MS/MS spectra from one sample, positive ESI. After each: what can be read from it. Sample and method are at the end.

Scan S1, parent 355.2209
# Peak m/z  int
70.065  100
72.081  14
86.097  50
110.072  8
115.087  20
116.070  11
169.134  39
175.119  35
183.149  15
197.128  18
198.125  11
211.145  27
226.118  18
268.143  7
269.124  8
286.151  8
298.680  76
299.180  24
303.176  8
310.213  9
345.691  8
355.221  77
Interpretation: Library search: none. No formula scored well. By mass alone: 116.070 C5H10NO2+, 115.087 C5H11N2O+, 86.097 C5H12N+, 72.081 C4H10N+, 70.065 C4H8N+. Observed at 2.9 min.

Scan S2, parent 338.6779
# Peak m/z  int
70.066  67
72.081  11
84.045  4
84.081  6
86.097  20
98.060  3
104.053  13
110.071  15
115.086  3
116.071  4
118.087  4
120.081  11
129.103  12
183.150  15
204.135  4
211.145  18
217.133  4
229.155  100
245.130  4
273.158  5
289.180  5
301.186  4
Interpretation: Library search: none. No formula scored well. By mass alone: 129.103 C6H13N2O+, 86.097 C5H12N+, 84.081 C5H10N+, 72.081 C4H10N+, 70.066 C4H8N+. Observed at 3.9 min.

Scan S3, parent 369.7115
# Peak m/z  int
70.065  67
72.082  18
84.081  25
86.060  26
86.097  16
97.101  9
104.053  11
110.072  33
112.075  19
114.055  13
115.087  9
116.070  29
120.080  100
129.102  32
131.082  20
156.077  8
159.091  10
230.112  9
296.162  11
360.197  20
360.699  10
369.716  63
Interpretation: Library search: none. No formula scored well. By mass alone: 116.070 C5H10NO2+, 115.087 C5H11N2O+, 114.055 C5H8NO2+, 97.101 C7H13+, 86.097 C5H12N+, 86.060 C4H8NO+, 84.081 C5H10N+, 72.082 C4H10N+, 70.065 C4H8N+. Observed at 3.9 min.

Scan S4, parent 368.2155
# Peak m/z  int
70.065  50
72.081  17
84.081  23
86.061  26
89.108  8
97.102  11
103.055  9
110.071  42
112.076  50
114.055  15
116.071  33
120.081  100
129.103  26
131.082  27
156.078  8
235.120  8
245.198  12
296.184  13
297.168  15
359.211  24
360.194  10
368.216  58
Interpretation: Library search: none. No formula scored well. By mass alone: 129.103 C6H13N2O+, 116.071 C5H10NO2+, 114.055 C5H8NO2+, 103.055 C8H7+, 97.102 C7H13+, 89.108 C4H13N2+, 86.061 C4H8NO+, 84.081 C5H10N+, 72.081 C4H10N+, 70.065 C4H8N+. Observed at 3.9 min.

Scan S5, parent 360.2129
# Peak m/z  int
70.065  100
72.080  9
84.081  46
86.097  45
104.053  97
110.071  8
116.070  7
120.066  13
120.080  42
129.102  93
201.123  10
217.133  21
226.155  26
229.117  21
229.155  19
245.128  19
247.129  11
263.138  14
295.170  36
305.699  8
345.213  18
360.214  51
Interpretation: Tentative composition C16H30N3O6+. The call may need more than this one scan. Observed at 4.1 min.
Candidates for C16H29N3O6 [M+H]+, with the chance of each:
- Ile-Val-Glu, CCC(C)C(N)C(=O)NC(C(=O)NC(CCC(=O)O)C(=O)O)C(C)C (5%)
- Leu-Val-Glu, CC(C)CC(N)C(=O)NC(C(=O)NC(CCC(=O)O)C(=O)O)C(C)C (4%)
- Val-Ile-Glu, CCC(C)C(NC(=O)C(N)C(C)C)C(=O)NC(CCC(=O)O)C(=O)O (3%)
- something else (88%)
Peaks:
- 70.065 = C4H8N+
- 72.080 = C4H10N+
- 84.081 = C5H10N+
- 86.097 = C5H12N+
- 110.071 = C5H8N3+
- 116.070 = C5H10NO2+
- 129.102 = C6H13N2O+
- 201.123 = C9H17N2O3+
- 217.133 = C13H17N2O+
- 226.155 = C11H20N3O2+
- 229.117 = C10H17N2O4+
- 229.155 = C11H21N2O3+
- 245.128 = C14H17N2O2+
- 247.129 = C10H19N2O5+
- 263.138 = C14H19N2O3+ (C2H11NO3 lost)
- 360.214 = precursor

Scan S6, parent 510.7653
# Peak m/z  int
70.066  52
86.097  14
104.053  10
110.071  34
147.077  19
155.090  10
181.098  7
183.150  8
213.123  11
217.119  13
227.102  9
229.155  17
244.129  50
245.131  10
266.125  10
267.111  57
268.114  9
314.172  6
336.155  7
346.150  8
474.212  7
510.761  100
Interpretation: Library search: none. No formula scored well. By mass alone: 86.097 C5H12N+, 70.066 C4H8N+. Observed at 4.1 min.

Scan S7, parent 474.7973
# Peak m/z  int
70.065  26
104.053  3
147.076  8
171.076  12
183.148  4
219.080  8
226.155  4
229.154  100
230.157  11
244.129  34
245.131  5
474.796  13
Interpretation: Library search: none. No formula scored well. By mass alone: 147.076 C5H11N2O3+, 70.065 C4H8N+. Observed at 4.3 min.

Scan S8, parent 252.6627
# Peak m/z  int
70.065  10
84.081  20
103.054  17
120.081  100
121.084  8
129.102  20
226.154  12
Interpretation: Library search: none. No formula scored well. Observed at 4.3 min.

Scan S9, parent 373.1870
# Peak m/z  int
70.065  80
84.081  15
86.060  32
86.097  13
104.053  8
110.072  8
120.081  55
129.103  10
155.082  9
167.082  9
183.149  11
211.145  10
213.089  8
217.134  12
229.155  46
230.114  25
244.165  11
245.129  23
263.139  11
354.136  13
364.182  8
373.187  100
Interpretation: Tentative composition C19H25N4O4+. Observed at 4.4 min.
Peaks:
- 70.065 = C4H8N+
- 84.081 = C5H10N+
- 86.060 = C4H8NO+
- 86.097 = C5H12N+
- 110.072 = C5H8N3+
- 129.103 = C6H13N2O+
- 155.082 = C7H11N2O2+
- 167.082 = C8H11N2O2+
- 217.134 = C13H17N2O+
- 229.155 = C11H21N2O3+
- 230.114 = C9H16N3O4+
- 245.129 = C14H17N2O2+
- 263.139 = C14H19N2O3+
- 373.187 = precursor

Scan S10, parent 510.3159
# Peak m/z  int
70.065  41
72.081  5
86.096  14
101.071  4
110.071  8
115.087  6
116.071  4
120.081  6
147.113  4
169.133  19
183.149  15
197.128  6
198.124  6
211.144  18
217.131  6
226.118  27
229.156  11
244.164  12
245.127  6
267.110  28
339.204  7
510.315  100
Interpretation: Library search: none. No formula scored well. By mass alone: 116.071 C5H10NO2+, 115.087 C5H11N2O+, 101.071 C4H9N2O+, 86.096 C5H12N+, 72.081 C4H10N+, 70.065 C4H8N+. Observed at 4.5 min.

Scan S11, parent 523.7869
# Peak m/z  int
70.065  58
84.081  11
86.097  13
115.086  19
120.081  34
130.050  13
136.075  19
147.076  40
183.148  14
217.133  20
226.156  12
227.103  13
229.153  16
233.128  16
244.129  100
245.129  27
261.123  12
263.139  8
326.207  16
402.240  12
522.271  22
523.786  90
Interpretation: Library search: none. No formula scored well. By mass alone: 147.076 C5H11N2O3+, 130.050 C5H8NO3+, 115.086 C5H11N2O+, 86.097 C5H12N+, 84.081 C5H10N+, 70.065 C4H8N+. Observed at 4.5 min.

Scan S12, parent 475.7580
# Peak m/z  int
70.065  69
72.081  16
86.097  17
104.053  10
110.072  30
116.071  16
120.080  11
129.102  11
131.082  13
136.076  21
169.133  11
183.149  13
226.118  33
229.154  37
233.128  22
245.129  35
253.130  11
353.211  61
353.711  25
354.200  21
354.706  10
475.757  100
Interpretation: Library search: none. No formula scored well. By mass alone: 116.071 C5H10NO2+, 86.097 C5H12N+, 72.081 C4H10N+, 70.065 C4H8N+. Observed at 4.6 min.

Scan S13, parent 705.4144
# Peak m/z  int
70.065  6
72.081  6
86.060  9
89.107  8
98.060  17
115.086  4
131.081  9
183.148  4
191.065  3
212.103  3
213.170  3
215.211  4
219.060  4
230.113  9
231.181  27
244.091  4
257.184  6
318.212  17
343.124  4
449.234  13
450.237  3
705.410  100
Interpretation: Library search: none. No formula scored well. By mass alone: 115.086 C5H11N2O+, 89.107 C4H13N2+, 86.060 C4H8NO+, 72.081 C4H10N+, 70.065 C4H8N+. Observed at 4.7 min.

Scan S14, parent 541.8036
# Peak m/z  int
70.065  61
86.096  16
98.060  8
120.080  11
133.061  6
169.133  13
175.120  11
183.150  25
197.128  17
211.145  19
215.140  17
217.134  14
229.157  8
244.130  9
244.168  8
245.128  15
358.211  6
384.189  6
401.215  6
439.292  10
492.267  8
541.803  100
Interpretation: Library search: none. No formula scored well. By mass alone: 86.096 C5H12N+, 70.065 C4H8N+. Observed at 4.8 min.

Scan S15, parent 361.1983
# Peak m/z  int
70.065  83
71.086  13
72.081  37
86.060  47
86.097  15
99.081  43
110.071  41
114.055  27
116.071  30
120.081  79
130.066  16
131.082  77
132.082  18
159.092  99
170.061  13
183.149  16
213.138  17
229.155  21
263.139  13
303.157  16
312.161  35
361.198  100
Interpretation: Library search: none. No formula scored well. By mass alone: 130.066 C9H8N+, 116.071 C5H10NO2+, 114.055 C5H8NO2+, 86.097 C5H12N+, 86.060 C4H8NO+, 72.081 C4H10N+, 71.086 C5H11+, 70.065 C4H8N+. Observed at 4.9 min.

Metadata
Organism: Burkholderia
Instrument: impact
Extract: solid-phase extraction
Strain: Burkholderia thailandensis E264
Medium: LB
Time: 48 h
Title: Burkholderia trimethoprim LB
Tags: Burkholderia, Trimethoprim
